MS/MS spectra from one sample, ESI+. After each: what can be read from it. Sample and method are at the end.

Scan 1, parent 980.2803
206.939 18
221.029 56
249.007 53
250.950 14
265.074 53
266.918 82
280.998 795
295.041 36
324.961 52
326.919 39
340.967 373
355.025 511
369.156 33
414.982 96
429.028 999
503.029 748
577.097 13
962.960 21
Reads as siloxane background ion. This scan alone may not settle the call. Observed at 24.8 min.

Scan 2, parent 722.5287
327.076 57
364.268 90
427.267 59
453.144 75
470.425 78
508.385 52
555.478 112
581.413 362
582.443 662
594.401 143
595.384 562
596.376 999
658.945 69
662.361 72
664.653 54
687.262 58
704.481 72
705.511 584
Tentative composition C45H73NO4P+. Another ion of the same compound would help confirm this. Observed at 24.6 min.

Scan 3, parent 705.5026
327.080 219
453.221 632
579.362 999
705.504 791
Tentative composition C45H70O4P+. This scan alone may not settle the call. Observed at 24.9 min.
Candidates for C45H69O4P [M+H]+, with the chance of each: tris(2-nonylphenyl) phosphate, CCCCCCCCCc1ccccc1OP(=O)(Oc1ccccc1CCCCCCCCC)Oc1ccccc1CCCCCCCCC: 25% | tris(4-nonylphenyl) phosphate, CCCCCCCCCc1ccc(OP(=O)(Oc2ccc(CCCCCCCCC)cc2)Oc2ccc(CCCCCCCCC)cc2)cc1: 3% | not listed: 72%

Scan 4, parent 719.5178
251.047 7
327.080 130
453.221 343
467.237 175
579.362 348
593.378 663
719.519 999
Peaks explained: 593.378 C37H54O4P+, 579.362 C36H52O4P+, 467.237 C28H36O4P+, 453.221 C27H34O4P+. Likely formula C46H71O4P ([M+H]+, ion C46H72O4P+). Observed at 24.8 min.

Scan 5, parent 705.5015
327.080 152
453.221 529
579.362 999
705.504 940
Tentative composition C45H70O4P+. This scan alone may not settle the call. Observed at 24.5 min.
Candidates for C45H69O4P [M+H]+, with the chance of each: tris(2-nonylphenyl) phosphate, CCCCCCCCCc1ccccc1OP(=O)(Oc1ccccc1CCCCCCCCC)Oc1ccccc1CCCCCCCCC: 25% | tris(4-nonylphenyl) phosphate, CCCCCCCCCc1ccc(OP(=O)(Oc2ccc(CCCCCCCCC)cc2)Oc2ccc(CCCCCCCCC)cc2)cc1: 3% | not listed: 72%

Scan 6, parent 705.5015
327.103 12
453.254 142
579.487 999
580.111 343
Tentative composition C45H70O4P+. This scan alone may not settle the call. Observed at 24.5 min.

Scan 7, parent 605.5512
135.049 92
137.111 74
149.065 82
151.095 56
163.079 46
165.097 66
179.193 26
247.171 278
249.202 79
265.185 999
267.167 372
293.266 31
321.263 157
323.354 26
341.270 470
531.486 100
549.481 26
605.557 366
Composition C39H73O4+; not identified further. This scan alone may not settle the call. Some main peaks are unassigned, so the spectrum may be mixed. Observed at 24.6 min.

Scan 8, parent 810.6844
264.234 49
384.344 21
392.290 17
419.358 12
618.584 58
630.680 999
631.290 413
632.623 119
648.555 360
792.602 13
Composition C48H92NO8+; not identified further. This scan alone may not settle the call. Observed at 24.5 min.

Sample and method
Organism or sample type: Homo sapiens
Acquired on: LTQ Orbitrap Velos
Study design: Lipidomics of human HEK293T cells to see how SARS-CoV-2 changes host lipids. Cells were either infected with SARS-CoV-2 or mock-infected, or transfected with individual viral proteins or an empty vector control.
Treatment: SARS-CoV-2 infection (USA-WA1/2020)
Material: cells
Strain: HEK293T-ACE2
Dataset: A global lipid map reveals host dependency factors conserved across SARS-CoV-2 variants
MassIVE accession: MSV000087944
